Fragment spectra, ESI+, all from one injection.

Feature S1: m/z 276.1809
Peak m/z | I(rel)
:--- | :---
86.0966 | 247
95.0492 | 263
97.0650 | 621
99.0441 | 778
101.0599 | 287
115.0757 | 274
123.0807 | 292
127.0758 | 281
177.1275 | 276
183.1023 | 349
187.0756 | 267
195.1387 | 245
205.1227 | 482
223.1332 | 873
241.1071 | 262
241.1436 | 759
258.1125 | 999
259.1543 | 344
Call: Ion formula probably C13H26NO5+. RT = 153 s.
Peak assignments: 95.0492 C6H7O+; 97.0650 C6H9O+; 99.0441 C5H7O2+; 101.0599 C5H9O2+; 115.0757 C6H11O2+; 123.0807 C8H11O+; 127.0758 C7H11O2+; 177.1275 C12H17O+ (CH9NO4 lost); 183.1023 C10H15O3+ (C3H11NO2 lost); 195.1387 C12H19O2+ (CH7NO3 lost); 205.1227 C13H17O2+ (H9NO3 lost); 223.1332 C13H19O3+ (2 H2O + NH3 lost); 241.1436 C13H21O4+ (H2O + NH3 lost); 259.1543 C13H23O5+ (NH3 lost)

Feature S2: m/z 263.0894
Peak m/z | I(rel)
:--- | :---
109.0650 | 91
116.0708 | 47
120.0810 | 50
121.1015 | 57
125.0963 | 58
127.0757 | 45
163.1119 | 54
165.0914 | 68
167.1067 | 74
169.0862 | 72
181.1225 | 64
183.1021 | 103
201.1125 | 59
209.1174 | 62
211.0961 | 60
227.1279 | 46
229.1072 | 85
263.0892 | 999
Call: Small ions: 165.0914 C10H13O2+, 163.1119 C11H15O+, 127.0757 C7H11O2+, 125.0963 C8H13O+, 121.1015 C9H13+, 120.0810 C8H10N+, 116.0708 C5H10NO2+, 109.0650 C7H9O+. Often a marker: 120.0810 (phenylalanine immonium); isomers are possible. Formula: undetermined. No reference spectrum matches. RT = 154 s

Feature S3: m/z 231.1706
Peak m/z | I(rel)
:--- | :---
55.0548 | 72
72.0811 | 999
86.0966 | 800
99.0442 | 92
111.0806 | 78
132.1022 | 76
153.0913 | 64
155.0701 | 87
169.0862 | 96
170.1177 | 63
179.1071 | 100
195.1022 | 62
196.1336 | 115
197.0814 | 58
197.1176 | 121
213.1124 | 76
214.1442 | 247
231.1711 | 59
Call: Ion C11H23N2O3+, likely [M+H]+ of C11H22N2O3; structure open. Class: Carboxylic acids and derivatives. RT = 154 s.
Structure candidates for C11H22N2O3 [M+H]+, most likely first: 0.17 Valylleucine, CC(C)CC(NC(=O)C(N)C(C)C)C(=O)O; 0.11 ValylIsoleucine, CCC(C)C(NC(=O)C(N)C(C)C)C(=O)O; 0.72 not listed
Peak assignments: 55.0548 C4H7+; 72.0811 C4H10N+; 86.0966 C5H12N+; 99.0442 C5H7O2+; 111.0806 C7H11O+; 132.1022 C6H14NO2+ (C5H9NO lost); 153.0913 C9H13O2+ (C2H10N2O lost); 170.1177 C9H16NO2+ (C2H7NO lost); 196.1336 C11H18NO2+ (H2O + NH3 lost); 214.1442 C11H20NO3+ (NH3 lost); 231.1711 C11H23N2O3+ (precursor)

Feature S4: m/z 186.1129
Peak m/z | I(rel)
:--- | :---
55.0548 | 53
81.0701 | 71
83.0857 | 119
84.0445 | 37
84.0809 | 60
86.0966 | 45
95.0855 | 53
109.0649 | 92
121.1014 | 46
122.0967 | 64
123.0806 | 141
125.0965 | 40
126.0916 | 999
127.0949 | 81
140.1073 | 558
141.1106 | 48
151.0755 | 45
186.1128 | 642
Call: Ion formula C9H16NO3+; adduct and structure open. This scan alone may not settle the call. RT = 158 s.
Peak assignments: 55.0548 C4H7+; 81.0701 C6H9+; 83.0857 C6H11+; 95.0855 C7H11+ (C2H5NO3 lost); 109.0649 C7H9O+ (C2H7NO2 lost); 123.0806 C8H11O+ (CH5NO2 lost); 125.0965 C8H13O+ (CH3NO2 lost); 151.0755 C9H11O2+ (H2O + NH3 lost); 186.1128 C9H16NO3+ (precursor)

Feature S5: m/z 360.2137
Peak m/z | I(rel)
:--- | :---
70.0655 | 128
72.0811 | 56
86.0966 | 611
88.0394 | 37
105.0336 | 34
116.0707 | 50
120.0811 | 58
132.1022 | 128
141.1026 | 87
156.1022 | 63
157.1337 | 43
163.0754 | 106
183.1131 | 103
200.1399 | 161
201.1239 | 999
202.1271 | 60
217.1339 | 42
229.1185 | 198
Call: Tentatively Asp-Leu-Ile, CCC(C)C(NC(=O)C(CC(C)C)NC(=O)C(N)CC(=O)O)C(=O)O or a related isomer (C16H29N3O6, [M+H]+). Class: Polypeptides. RT = 159 s.
Structure candidates for C16H29N3O6 [M+H]+, most likely first: 0.11 Asp-Ile-Ile, CCC(C)C(NC(=O)C(NC(=O)C(N)CC(=O)O)C(C)CC)C(=O)O; 0.08 Asp-Leu-Ile, CCC(C)C(NC(=O)C(CC(C)C)NC(=O)C(N)CC(=O)O)C(=O)O; 0.07 Asp-Leu-Leu, CC(C)CC(NC(=O)C(CC(C)C)NC(=O)C(N)CC(=O)O)C(=O)O; 0.07 Asp-Ile-Leu, CCC(C)C(NC(=O)C(N)CC(=O)O)C(=O)NC(CC(C)C)C(=O)O; 0.67 not listed
Peak assignments: 70.0655 C4H8N+; 72.0811 C4H10N+; 86.0966 C5H12N+; 116.0707 C5H10NO2+; 120.0811 C8H10N+; 132.1022 C6H14NO2+; 141.1026 C7H13N2O+; 156.1022 C8H14NO2+; 157.1337 C8H17N2O+; 163.0754 C10H11O2+; 183.1131 C9H15N2O2+; 200.1399 C9H18N3O2+; 201.1239 C9H17N2O3+; 217.1339 C13H17N2O+; 229.1185 C10H17N2O4+

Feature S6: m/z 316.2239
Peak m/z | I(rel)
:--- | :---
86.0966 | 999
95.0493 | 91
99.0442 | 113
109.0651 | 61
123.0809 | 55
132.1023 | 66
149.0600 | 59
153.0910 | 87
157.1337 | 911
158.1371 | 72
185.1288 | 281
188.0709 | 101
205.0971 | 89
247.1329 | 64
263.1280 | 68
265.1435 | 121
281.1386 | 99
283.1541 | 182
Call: Ion formula probably C15H30N3O4+. This scan alone may not settle the call. RT = 160 s.
Peak assignments: 86.0966 C5H12N+; 95.0493 C6H7O+; 99.0442 C5H7O2+; 109.0651 C7H9O+; 123.0809 C8H11O+; 132.1023 C6H14NO2+; 149.0600 C9H9O2+; 153.0910 C9H13O2+; 157.1337 C8H17N2O+; 185.1288 C9H17N2O2+

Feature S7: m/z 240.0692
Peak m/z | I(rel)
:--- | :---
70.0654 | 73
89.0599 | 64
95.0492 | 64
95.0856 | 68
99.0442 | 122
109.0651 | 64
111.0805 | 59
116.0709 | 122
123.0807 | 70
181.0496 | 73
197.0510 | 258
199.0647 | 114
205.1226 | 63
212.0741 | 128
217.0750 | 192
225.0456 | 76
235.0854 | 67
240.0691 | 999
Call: Ion formula probably C11H14NO3S+. RT = 162 s.
Peak assignments: 70.0654 C4H8N+; 95.0492 C6H7O+; 95.0856 C7H11+; 99.0442 C5H7O2+; 109.0651 C7H9O+; 111.0805 C7H11O+; 116.0709 C5H10NO2+; 123.0807 C8H11O+; 197.0510 C9H11NO2S+•; 212.0741 C10H14NO2S+ (CO lost); 225.0456 C10H11NO3S+•; 240.0691 C11H14NO3S+ (precursor)

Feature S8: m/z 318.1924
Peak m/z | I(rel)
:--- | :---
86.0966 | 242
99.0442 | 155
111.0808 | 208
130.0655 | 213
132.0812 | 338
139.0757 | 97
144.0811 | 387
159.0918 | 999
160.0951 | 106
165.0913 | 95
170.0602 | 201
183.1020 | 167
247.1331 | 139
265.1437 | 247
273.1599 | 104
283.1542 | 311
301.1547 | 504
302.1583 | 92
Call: Ion formula probably C15H28NO6+. Another ion of the same compound would help confirm this. RT = 163 s.
Peak assignments: 86.0966 C5H12N+; 99.0442 C5H7O2+; 111.0808 C7H11O+; 130.0655 C9H8N+; 132.0812 C9H10N+; 139.0757 C8H11O2+; 144.0811 C10H10N+; 165.0913 C10H13O2+; 170.0602 C11H8NO+; 183.1020 C10H15O3+; 247.1331 C15H19O3+ (H9NO3 lost); 265.1437 C15H21O4+ (2 H2O + NH3 lost); 283.1542 C15H23O5+ (H2O + NH3 lost)

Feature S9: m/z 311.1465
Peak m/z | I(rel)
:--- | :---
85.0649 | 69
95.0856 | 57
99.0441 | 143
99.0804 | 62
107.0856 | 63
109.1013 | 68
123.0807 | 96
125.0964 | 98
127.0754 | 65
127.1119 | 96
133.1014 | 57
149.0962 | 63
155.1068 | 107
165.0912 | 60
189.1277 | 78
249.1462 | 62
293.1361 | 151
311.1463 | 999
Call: Ion C14H24NaO6+, likely [M+Na]+ of C14H24O6; structure open. RT = 164 s.
Peak assignments: 85.0649 C5H9O+; 95.0856 C7H11+; 99.0441 C5H7O2+; 99.0804 C6H11O+; 107.0856 C8H11+; 109.1013 C8H13+; 123.0807 C8H11O+; 125.0964 C8H13O+; 127.0754 C7H11O2+; 127.1119 C8H15O+; 133.1014 C10H13+; 149.0962 C10H13O+; 155.1068 C9H15O2+; 165.0912 C10H13O2+; 189.1277 C13H17O+; 249.1462 C13H22NaO3+ (CH2O3 lost); 293.1361 C14H22NaO5+ (H2O lost); 311.1463 C14H24NaO6+ (precursor)

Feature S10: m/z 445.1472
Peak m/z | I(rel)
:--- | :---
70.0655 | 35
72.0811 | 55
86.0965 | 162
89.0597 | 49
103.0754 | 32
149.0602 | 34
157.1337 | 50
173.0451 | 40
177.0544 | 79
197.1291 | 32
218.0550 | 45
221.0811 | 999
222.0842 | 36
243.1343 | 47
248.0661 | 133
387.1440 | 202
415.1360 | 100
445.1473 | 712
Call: Neutral losses: CH2O to 415.1360. Small ions: 157.1337 C8H17N2O+, 86.0965 C5H12N+, 72.0811 C4H10N+. Often a marker: 86.0965 (leucine or isoleucine immonium); isomers are possible. Formula candidates: C19H21N6O7+, score 0.28. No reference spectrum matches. RT = 165 s

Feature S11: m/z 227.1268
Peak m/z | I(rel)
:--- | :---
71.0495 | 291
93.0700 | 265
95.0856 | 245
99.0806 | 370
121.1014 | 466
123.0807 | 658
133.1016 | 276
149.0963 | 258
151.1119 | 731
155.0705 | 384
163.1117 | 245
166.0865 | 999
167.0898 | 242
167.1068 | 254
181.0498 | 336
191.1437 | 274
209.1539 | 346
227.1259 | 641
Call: Neutral losses: C2H4O2 to 167.1068, CH2O2 + H2O to 163.1117, C5H8O4 to 95.0856. Small ions: 163.1117 C11H15O+, 155.0705 C8H11O3+, 151.1119 C10H15O+, 149.0963 C10H13O+, 133.1016 C10H13+, 123.0807 C8H11O+, 121.1014 C9H13+, 99.0806 C6H11O+, 95.0856 C7H11+, 93.0700 C7H9+, 71.0495 C4H7O+. Formula: undetermined. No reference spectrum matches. RT = 166 s

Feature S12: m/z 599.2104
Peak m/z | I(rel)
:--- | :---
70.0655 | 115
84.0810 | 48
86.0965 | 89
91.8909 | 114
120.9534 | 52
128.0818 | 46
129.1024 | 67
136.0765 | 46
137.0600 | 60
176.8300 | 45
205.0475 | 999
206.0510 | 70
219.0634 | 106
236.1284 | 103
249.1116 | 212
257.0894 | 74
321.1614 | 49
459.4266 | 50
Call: Small ions: 137.0600 C8H9O2+, 129.1024 C6H13N2O+, 86.0965 C5H12N+, 70.0655 C4H8N+. Formula: undetermined. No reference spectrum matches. RT = 167 s

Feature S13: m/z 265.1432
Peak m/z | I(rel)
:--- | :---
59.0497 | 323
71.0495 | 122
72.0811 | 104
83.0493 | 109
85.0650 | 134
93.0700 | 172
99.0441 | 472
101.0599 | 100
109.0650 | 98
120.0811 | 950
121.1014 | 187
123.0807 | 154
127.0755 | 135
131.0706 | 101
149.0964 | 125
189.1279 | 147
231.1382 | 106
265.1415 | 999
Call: Small ions: 149.0964 C10H13O+, 131.0706 C6H11O3+, 127.0755 C7H11O2+, 123.0807 C8H11O+, 121.1014 C9H13+, 120.0811 C8H10N+, 109.0650 C7H9O+, 101.0599 C5H9O2+, 99.0441 C5H7O2+, 93.0700 C7H9+, 85.0650 C5H9O+, 83.0493 C5H7O+, 72.0811 C4H10N+, 71.0495 C4H7O+, 59.0497 C3H7O+. Often a marker: 120.0811 (phenylalanine immonium); isomers are possible. Formula: undetermined. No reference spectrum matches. RT = 167 s

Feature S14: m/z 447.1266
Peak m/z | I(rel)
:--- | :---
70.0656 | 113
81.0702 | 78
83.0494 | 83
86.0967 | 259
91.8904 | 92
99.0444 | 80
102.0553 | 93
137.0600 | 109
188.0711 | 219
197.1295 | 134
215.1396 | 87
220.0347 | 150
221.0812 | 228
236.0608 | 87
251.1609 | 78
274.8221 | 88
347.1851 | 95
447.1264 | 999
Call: Small ions: 137.0600 C8H9O2+, 102.0553 C4H8NO2+, 99.0444 C5H7O2+, 86.0967 C5H12N+, 83.0494 C5H7O+, 81.0702 C6H9+, 70.0656 C4H8N+. Often a marker: 86.0967 (leucine or isoleucine immonium), 70.0656 (proline immonium); isomers are possible. Formula: undetermined. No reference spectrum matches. RT = 169 s

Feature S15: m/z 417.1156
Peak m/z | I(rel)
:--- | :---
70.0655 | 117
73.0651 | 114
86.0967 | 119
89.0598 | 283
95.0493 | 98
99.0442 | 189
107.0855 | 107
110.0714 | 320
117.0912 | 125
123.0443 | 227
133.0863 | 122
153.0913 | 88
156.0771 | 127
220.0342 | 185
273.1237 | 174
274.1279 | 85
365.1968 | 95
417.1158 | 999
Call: Small ions: 156.0771 C6H10N3O2+, 153.0913 C9H13O2+, 133.0863 C6H13O3+, 123.0443 C7H7O2+, 117.0912 C6H13O2+, 110.0714 C5H8N3+, 107.0855 C8H11+, 99.0442 C5H7O2+, 95.0493 C6H7O+, 89.0598 C4H9O2+, 86.0967 C5H12N+, 73.0651 C4H9O+, 70.0655 C4H8N+. Often a marker: 133.0863 (polyethylene glycol unit), 110.0714 (histidine immonium), 89.0598 (polyethylene glycol unit); isomers are possible. Formula candidates: C17H17N6O7+, score 0.46. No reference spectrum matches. RT = 170 s

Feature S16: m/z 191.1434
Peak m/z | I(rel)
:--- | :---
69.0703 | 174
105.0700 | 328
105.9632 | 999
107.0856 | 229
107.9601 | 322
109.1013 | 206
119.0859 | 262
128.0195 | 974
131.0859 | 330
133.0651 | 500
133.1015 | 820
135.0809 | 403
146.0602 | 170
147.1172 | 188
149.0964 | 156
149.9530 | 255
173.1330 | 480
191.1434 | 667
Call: Ion formula C13H19O+; adduct and structure open. RT = 173 s.
Peak assignments: 69.0703 C5H9+; 105.0700 C8H9+ (C5H10O lost); 107.0856 C8H11+ (C5H8O lost); 109.1013 C8H13+ (C5H6O lost); 119.0859 C9H11+ (C4H8O lost); 131.0859 C10H11+ (C3H8O lost); 133.0651 C9H9O+ (C4H10 lost); 133.1015 C10H13+ (C3H6O lost); 135.0809 C9H11O+ (C4H8 lost); 147.1172 C11H15+ (C2H4O lost); 149.0964 C10H13O+ (C3H6 lost); 173.1330 C13H17+ (H2O lost); 191.1434 C13H19O+ (precursor)

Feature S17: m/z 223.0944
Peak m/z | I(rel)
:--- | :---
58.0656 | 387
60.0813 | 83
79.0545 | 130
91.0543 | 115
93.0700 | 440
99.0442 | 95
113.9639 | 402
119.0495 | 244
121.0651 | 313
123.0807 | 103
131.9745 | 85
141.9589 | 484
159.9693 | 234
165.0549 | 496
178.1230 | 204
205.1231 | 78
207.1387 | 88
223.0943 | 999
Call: Ion C10H16NaO4+, likely [M+Na]+ of C10H16O4; structure open. RT = 176 s

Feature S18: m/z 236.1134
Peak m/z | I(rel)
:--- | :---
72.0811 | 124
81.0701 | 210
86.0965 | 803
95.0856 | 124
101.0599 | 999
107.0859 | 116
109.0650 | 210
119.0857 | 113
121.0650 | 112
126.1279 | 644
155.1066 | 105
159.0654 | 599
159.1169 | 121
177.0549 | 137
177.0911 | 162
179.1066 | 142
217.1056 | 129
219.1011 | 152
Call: Ion formula probably C9H18NO6+. RT = 176 s.
Structure candidates for C9H14O6 [M+NH4]+, most likely first: 0.26 triacetin, CC(=O)OCC(COC(C)=O)OC(C)=O; 0.74 not listed
Peak assignments: 72.0811 C4H10N+; 81.0701 C6H9+; 86.0965 C5H12N+; 95.0856 C7H11+; 101.0599 C5H9O2+; 107.0859 C8H11+; 109.0650 C7H9O+; 121.0650 C8H9O+; 159.0654 C7H11O4+ (C2H7NO2 lost)

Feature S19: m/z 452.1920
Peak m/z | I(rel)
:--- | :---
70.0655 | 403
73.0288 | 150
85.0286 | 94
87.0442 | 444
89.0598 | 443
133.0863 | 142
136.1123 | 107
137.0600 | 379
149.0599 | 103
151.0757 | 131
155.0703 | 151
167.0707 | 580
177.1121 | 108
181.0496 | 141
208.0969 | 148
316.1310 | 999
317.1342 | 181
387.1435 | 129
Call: Ion formula probably C22H30NO9+. RT = 179 s.
Peak assignments: 73.0288 C3H5O2+; 85.0286 C4H5O2+; 87.0442 C4H7O2+; 89.0598 C4H9O2+; 133.0863 C6H13O3+; 137.0600 C8H9O2+; 149.0599 C9H9O2+; 151.0757 C9H11O2+; 155.0703 C8H11O3+; 167.0707 C9H11O3+; 177.1121 C8H17O4+; 181.0496 C9H9O4+; 208.0969 C11H14NO3+; 316.1310 C18H20O5+•; 387.1435 C21H23O7+ (CH7NO2 lost)

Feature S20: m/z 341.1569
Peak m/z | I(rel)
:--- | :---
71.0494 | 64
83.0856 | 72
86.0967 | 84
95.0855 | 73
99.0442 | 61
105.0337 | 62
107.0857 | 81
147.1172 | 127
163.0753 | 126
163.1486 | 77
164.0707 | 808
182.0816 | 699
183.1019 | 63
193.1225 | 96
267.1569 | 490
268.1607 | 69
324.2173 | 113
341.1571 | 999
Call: Neutral losses: C2H2O3 to 267.1569. Small ions: 163.1486 C12H19+, 147.1172 C11H15+, 107.0857 C8H11+, 99.0442 C5H7O2+, 95.0855 C7H11+, 86.0967 C5H12N+, 83.0856 C6H11+, 71.0494 C4H7O+. Formula: undetermined. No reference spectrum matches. RT = 179 s

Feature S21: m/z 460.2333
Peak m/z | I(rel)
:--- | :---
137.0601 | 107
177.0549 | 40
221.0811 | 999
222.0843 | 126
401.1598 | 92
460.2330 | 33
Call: Ion formula probably C25H34NO7+. RT = 180 s.
Structure candidates for C25H34NO7 [M]+, most likely first: 0.11 COc1cc(CC(CO)Oc2ccc(C=CC(=O)OCC[N+](C)(C)C)cc2OC)ccc1O (in silico); 0.89 not listed
Peak assignments: 137.0601 C8H9O2+; 221.0811 C12H13O4+; 401.1598 C22H25O7+ (C3H9N lost); 460.2330 C25H34NO7+ (precursor)

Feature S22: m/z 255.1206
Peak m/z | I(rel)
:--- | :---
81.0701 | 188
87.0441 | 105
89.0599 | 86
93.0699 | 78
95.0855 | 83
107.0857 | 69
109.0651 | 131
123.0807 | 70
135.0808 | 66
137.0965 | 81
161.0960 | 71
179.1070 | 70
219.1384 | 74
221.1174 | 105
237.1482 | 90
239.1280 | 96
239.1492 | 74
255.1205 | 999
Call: Small ions: 95.0855 C7H11+, 93.0699 C7H9+, 89.0599 C4H9O2+, 87.0441 C4H7O2+, 81.0701 C6H9+. Often a marker: 89.0599 (polyethylene glycol unit); isomers are possible. Formula: undetermined. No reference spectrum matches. RT = 180 s

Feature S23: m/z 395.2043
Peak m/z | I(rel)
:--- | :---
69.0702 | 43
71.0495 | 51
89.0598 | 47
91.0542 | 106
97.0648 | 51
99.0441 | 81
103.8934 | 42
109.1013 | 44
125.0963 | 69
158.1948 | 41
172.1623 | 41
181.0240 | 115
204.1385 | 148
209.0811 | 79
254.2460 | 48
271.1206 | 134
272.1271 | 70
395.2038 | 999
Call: Ion formula C19H32NaO7+; adduct and structure open. Another ion of the same compound would help confirm this. RT = 180 s

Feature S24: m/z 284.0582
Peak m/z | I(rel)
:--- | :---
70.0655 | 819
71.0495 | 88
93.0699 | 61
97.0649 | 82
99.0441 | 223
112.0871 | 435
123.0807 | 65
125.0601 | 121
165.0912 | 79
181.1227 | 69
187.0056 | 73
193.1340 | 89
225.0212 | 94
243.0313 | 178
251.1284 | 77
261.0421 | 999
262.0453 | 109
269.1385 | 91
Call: Small ions: 125.0601 C7H9O2+, 123.0807 C8H11O+, 99.0441 C5H7O2+, 97.0649 C6H9O+, 93.0699 C7H9+, 71.0495 C4H7O+, 70.0655 C4H8N+. Often a marker: 70.0655 (proline immonium); isomers are possible. Formula: undetermined. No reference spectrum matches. RT = 185 s

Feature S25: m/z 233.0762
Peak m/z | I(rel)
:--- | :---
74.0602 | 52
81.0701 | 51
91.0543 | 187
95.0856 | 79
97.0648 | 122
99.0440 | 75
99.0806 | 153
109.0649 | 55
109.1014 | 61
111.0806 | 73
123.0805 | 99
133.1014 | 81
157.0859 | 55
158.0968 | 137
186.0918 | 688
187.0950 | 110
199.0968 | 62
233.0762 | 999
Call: Small ions: 158.0968 C11H12N+, 133.1014 C10H13+, 99.0440 C5H7O2+, 91.0543 C7H7+, 81.0701 C6H9+, 74.0602 C3H8NO+. Often a marker: 91.0543 (benzyl or tropylium); isomers are possible. Formula: undetermined. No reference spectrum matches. RT = 185 s

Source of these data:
Organism: Homo sapiens
Instrument: Q Exactive
Study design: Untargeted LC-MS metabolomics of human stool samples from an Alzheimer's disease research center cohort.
Material: stool
Project: U19 Stanford ADRC Samples
